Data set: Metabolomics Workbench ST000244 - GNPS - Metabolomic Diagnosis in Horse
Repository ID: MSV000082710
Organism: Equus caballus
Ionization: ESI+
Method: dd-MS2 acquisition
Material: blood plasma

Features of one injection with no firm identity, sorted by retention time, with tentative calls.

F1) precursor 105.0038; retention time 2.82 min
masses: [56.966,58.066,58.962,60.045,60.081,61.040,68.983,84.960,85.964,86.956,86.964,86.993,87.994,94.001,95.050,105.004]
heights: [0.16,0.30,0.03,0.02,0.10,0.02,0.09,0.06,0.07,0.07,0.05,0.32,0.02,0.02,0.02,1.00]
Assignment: Losses from the precursor: H2O to 86.993, 2 H2O to 68.983.

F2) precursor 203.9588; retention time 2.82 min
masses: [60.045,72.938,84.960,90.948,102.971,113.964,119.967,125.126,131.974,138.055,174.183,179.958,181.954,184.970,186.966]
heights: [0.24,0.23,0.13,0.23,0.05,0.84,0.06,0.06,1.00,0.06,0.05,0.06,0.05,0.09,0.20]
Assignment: Reads as inorganic or metal-containing ion.

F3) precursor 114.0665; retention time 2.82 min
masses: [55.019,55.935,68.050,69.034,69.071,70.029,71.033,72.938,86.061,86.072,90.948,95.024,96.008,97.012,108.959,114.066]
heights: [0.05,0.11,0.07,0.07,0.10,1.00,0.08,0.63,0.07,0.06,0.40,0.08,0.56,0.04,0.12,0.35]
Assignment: Ion formula probably C4H8N3O+. This spectrum alone may not be enough to confirm it.
